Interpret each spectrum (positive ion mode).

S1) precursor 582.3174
60.0816:14[C3H10N+] 71.0737:7 86.0970:47[C5H12N+] 98.9847:3 104.1075:100[C5H14NO+] 125.0001:22[C2H6O4P+] 146.9819:2 184.0736:78[C5H15NO4P+] 523.2436:8 564.3079:5 582.3196:31[C30H49NO8P+ (precursor)]
What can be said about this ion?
Tentative composition C30H49NO8P+. Likely class: Glycerophospholipids. Elutes at 164 s.

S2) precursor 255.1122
55.0551:3[C4H7+] 57.0707:8[C4H9+] 65.0395:3[C5H5+] 67.0550:5[C5H7+] 69.0706:4[C5H9+] 79.0549:3[C6H7+] 81.0706:5[C6H9+] 83.0862:3 92.0498:4[C6H6N+] 93.0704:3[C7H9+] 95.0860:4[C7H11+] 107.0858:3[C8H11+] 109.1020:3 127.0125:4 128.0160:5 167.0732:5[C12H9N+•] 182.0968:5[C13H12N+ (C2H3NO2 lost)] 183.0919:4[C12H11N2+ (C3H4O2 lost)] 184.0988:5 184.1143:3 197.0696:7 198.0777:3 199.0871:3[C12H11N2O+ (C3H4O lost)] 199.1235:10[C13H15N2+ (C2O2 lost)] 209.0715:2[C13H9N2O+ (C2H6O lost)] 209.1079:4[C14H13N2+ (CH2O2 lost)] 210.0588:5 210.0919:5[C14H12NO+ (CH3NO lost)] 211.0866:12[C13H11N2O+ (C2H4O lost)] 212.0930:15 225.0662:7[C13H9N2O2+ (C2H6 lost)] 227.0828:13[C13H11N2O2+ (C2H4 lost)] 227.1179:28[C14H15N2O+ (CO lost)] 239.0813:8 240.0895:23[C14H12N2O2+•] 255.1130:100[C15H15N2O2+ (precursor)]
What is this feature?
Likely formula C15H14N2O2 ([M+H]+, ion C15H15N2O2+). Elutes at 159 s.

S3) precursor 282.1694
55.0551:6[C4H7+] 57.0707:5[C4H9+] 67.0549:6[C5H7+] 69.0706:8[C5H9+] 70.9109:4 79.0549:23[C6H7+] 81.0703:10[C6H9+] 82.0659:4 84.0815:8[C5H10N+] 91.0547:4[C7H7+] 93.0703:17[C7H9+] 95.0860:18[C7H11+] 96.0814:5[C6H10N+] 106.0656:12[C7H8N+] 107.0858:13[C8H11+] 109.1018:6[C8H13+] 121.1013:4[C9H13+] 132.0810:6[C9H10N+] 133.0888:8 134.0964:6[C9H12N+] 135.1172:21[C10H15+] 138.1280:23[C9H16N+] 142.0865:5[C7H12NO2+] 145.1016:6[C11H13+] 147.1043:4 152.1435:5[C10H18N+] 153.1275:14[C10H17O+] 162.1279:79[C11H16N+] 164.9198:5 180.1385:100[C11H18NO+] 198.1496:4[C11H20NO2+ (C4H4O2 lost)] 207.8870:6 222.1491:9[C13H20NO2+ (C2H4O2 lost)] 235.8826:5 240.1592:7 282.1711:18[C15H24NO4+ (precursor)]
Annotation?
Likely formula C15H23NO4 ([M+H]+, ion C15H24NO4+). Likely class: Carboxylic acids and derivatives. Elutes at 167 s.

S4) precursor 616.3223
60.0816:17[C3H10N+] 71.0736:6 86.0970:56[C5H12N+] 87.1004:3 98.9848:4[H4O4P+] 104.1075:97[C5H14NO+] 105.1107:3 125.0001:30[C2H6O4P+] 184.0736:100[C5H15NO4P+] 185.0769:4 557.1634:2 557.2475:3 598.3136:10 616.3224:26[C30H51NO10P+ (precursor)]
What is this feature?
Tentatively the lipid LPC 22:6;O3 (C30H50NO10P, [M+H]+). Elutes at 155 s.

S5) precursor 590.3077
60.0816:15[C3H10N+] 71.0737:6 86.0970:52[C5H12N+] 98.9846:4 104.1075:87[C5H14NO+] 125.0001:27[C2H6O4P+] 184.0736:100[C5H15NO4P+] 572.2989:4[C28H47NO9P+ (H2O lost)] 590.3094:29[C28H49NO10P+ (precursor)]
Which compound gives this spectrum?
Tentative composition C28H49NO10P+. Elutes at 156 s.

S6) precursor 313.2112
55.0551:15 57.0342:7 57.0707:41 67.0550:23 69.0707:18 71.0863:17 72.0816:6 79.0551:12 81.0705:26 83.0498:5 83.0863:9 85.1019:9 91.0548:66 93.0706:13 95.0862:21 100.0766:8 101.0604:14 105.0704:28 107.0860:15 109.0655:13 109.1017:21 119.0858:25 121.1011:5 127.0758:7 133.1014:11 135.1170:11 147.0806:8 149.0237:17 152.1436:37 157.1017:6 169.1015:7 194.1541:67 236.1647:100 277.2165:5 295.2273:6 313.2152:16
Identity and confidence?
Tentative formulas, best first: C16H29N2O4+ (100% of fragment height). If right, neutral C16H28N2O4, [M+H]+. Under C16H29N2O4+: assigned ions: 236.1647 C14H22NO2+, 194.1541 C12H20NO+, 169.1015 C13H13+, 157.1017 C12H13+, 152.1436 C10H18N+, 149.0237 C8H5O3+, 147.0806 C10H11O+, 135.1170 C10H15+, 133.1014 C10H13+, 127.0758 C7H11O2+, 121.1011 C9H13+, 119.0858 C9H11+, 109.1017 C8H13+, 109.0655 C7H9O+, 107.0860 C8H11+, 105.0704 C8H9+, 101.0604 C5H9O2+, 100.0766 C5H10NO+, 95.0862 C7H11+, 93.0706 C7H9+, 91.0548 C7H7+, 85.1019 C6H13+, 83.0863 C6H11+, 83.0498 C5H7O+, 81.0705 C6H9+, 79.0551 C6H7+, 72.0816 C4H10N+, 71.0863 C5H11+, 69.0707 C5H9+, 67.0550 C5H7+, 57.0707 C4H9+, 57.0342 C3H5O+, 55.0551 C4H7+. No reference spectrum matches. Elutes at 166 s.

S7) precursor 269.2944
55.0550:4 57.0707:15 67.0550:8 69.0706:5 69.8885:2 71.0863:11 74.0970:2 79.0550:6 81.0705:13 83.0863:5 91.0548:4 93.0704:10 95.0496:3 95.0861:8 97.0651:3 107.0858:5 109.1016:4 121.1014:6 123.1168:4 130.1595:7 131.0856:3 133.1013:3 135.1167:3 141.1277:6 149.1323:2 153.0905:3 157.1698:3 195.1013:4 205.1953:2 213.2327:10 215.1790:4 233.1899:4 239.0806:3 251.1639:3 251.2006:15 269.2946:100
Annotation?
Losses from the precursor: C4H8 to 213.2327. By mass alone: 157.1698 C9H21N2+, 130.1595 C8H20N+, 83.0863 C6H11+, 74.0970 C4H12N+, 71.0863 C5H11+, 69.0706 C5H9+, 67.0550 C5H7+, 57.0707 C4H9+, 55.0550 C4H7+. No formula scored well. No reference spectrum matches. Elutes at 169 s.

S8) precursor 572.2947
57.0253:2 60.0816:4[C3H10N+] 67.0549:2 71.0737:5 86.0970:26[C5H12N+] 104.1075:100[C5H14NO+] 146.9820:11[C2H5NaO4P+] 176.9928:2 184.0736:3 389.2297:13 513.2231:49[C23H39NaO9P+ (C3H9N lost)] 572.2964:24[C26H48NNaO9P+ (precursor)]
What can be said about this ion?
Tentative composition C26H48NNaO9P+. Elutes at 159 s.

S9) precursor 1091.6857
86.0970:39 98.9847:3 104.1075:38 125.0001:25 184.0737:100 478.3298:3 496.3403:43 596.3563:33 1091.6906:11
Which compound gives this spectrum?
By mass alone: 104.1075 C5H14NO+, 86.0970 C5H12N+. Often a marker: 104.1075 (choline); isomers are possible. No formula scored well. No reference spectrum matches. Elutes at 178 s.

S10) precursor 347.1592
55.0187:11[C3H3O+] 67.0549:7[C5H7+] 79.0549:14[C6H7+] 81.0343:5[C5H5O+] 81.0706:9[C6H9+] 83.0498:5[C5H7O+] 91.0548:11[C7H7+] 93.0705:6[C7H9+] 95.0497:5[C6H7O+] 101.0603:5[C5H9O2+] 105.0703:10[C8H9+] 107.0496:11[C7H7O+] 109.0652:5[C7H9O+] 115.0395:6[C5H7O3+] 117.0703:6[C9H9+] 121.0648:8[C8H9O+] 129.0704:8[C10H9+] 131.0860:7[C10H11+] 143.0857:5[C11H11+] 174.0912:6[C11H12NO+] 191.0821:7[C10H11N2O2+] 198.0799:6 210.0921:5[C14H12NO+] 212.0931:9[C10H14NO4+] 213.1029:12[C13H13N2O+] 215.1186:10[C13H15N2O+] 226.0736:22[C13H10N2O2+•] 227.1187:10[C14H15N2O+] 229.0982:11[C13H13N2O2+] 240.0894:17[C14H12N2O2+•] 241.0974:76[C14H13N2O2+] 255.1131:39[C15H15N2O2+ (C3H8O3 lost)] 283.1078:100[C16H15N2O3+ (C2H8O2 lost)] 315.1338:74[C17H19N2O4+ (CH4O lost)] 315.1948:5 329.1752:7
What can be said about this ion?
Likely formula C18H22N2O5 ([M+H]+, ion C18H23N2O5+). Elutes at 155 s.

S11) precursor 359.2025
69.0454:6[C3H5N2+] 81.0705:3 91.0548:2 93.0704:2 96.0561:2 105.0703:2 177.0886:100 207.0992:48[C7H15N2O5+] 253.1402:2 283.1514:10[C11H19N6O3+ (C3H8O2 lost)] 341.2485:3
Identity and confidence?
Composition C14H27N6O5+; not identified further. Likely class: Organonitrogen compounds. Elutes at 158 s.
Ranked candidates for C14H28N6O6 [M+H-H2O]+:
- COCN(CO)c1nc(N(COC)COC)nc(N(COC)COC)n1, p=30%
- other, p=70%

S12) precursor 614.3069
60.0816:17[C3H10N+] 71.0737:7 86.0970:53[C5H12N+] 98.9846:4 104.1075:100[C5H14NO+] 125.0001:28[C2H6O4P+] 184.0736:93[C5H15NO4P+] 555.2338:3 596.2991:7[C30H47NO9P+ (H2O lost)] 614.3082:32[C30H49NO10P+ (precursor)]
Best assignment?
Tentative composition C30H49NO10P+. Likely class: Glycerophospholipids. Elutes at 155 s.

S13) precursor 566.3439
60.0816:14[C3H10N+] 71.0738:5 86.0970:44[C5H12N+] 98.9851:4 104.1075:83[C5H14NO+] 125.0001:24[C2H6O4P+] 184.0737:100[C5H15NO4P+] 498.2987:2 516.3096:18[C26H47NO7P+ (CH6O2 lost)] 534.3200:16[C26H49NO8P+ (CH4O lost)] 548.3376:2
Best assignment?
Tentatively the lipid PC 19:1;O (C27H52NO9P, [M+H]+). Elutes at 159 s.

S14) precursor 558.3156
60.0816:11[C3H10N+] 67.0549:4[C5H7+] 71.0736:7 79.0549:3 81.0705:5[C6H9+] 86.0970:47[C5H12N+] 91.0547:3 93.0704:3 95.0861:4 98.9847:3 104.1075:100[C5H14NO+] 125.0001:19[C2H6O4P+] 146.9819:12 184.0736:81[C5H15NO4P+] 375.2496:5 499.2430:38 540.3113:3 558.3175:33[C28H49NO8P+ (precursor)]
Annotation?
Tentatively the lipid LPC 20:5;O (C28H48NO8P, [M+H]+). Elutes at 162 s.

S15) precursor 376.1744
57.0707:29[C4H9+] 105.0340:25[C7H5O+ benzoyl] 125.0713:3 126.0554:2 149.0600:100[C9H9O2+] 209.1288:10 218.1285:3 275.1759:5 292.2024:8 293.1855:7 302.1862:15 344.1756:3 359.1984:4
Which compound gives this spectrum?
[M+NH4]+ of C20H22O6, probably Triethylene glycol dibenzoate, O=C(OCCOCCOCCOC(=O)c1ccccc1)c1ccccc1. Likely class: Benzene and substituted derivatives. Elutes at 175 s.
Ranked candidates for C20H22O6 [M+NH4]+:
- Triethylene glycol dibenzoate, O=C(OCCOCCOCCOC(=O)c1ccccc1)c1ccccc1, p=79%
- other, p=21%

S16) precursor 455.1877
55.0550:2[C4H7+] 67.0549:2 79.0548:3[C6H7+] 81.0705:2[C6H9+] 83.0498:2 85.0290:1 91.0548:19[C7H7+] 93.0704:3[C7H9+] 105.0703:49[C8H9+] 117.0702:1 119.0859:19[C9H11+] 129.0702:1 131.0854:2[C10H11+] 133.1014:20[C10H13+] 147.0807:7[C10H11O+] 151.1120:1 165.0907:1 184.0735:3 193.1214:3[C10H18NaO2+] 275.1256:2 335.1465:4[C16H24NaO6+] 395.1676:25[C18H28NaO8+ (C2H4O2 lost)] 455.1887:100[C20H32NaO10+ (precursor)]
What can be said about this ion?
Likely formula C20H32O10 ([M+Na]+, ion C20H32NaO10+). Elutes at 165 s.

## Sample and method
Sample origin: Mus musculus
Mass spectrometer: Q Exactive Plus
Preparation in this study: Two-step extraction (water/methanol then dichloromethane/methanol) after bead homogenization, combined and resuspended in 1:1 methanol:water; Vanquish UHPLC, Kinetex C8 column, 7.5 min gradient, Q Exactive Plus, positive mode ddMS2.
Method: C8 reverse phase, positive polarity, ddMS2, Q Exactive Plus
Material: plasma
Health: influenza
Latitude and longitude as deposited: 35.19 N, 97.44 W
Treatment: influenza A virus infection
Extract: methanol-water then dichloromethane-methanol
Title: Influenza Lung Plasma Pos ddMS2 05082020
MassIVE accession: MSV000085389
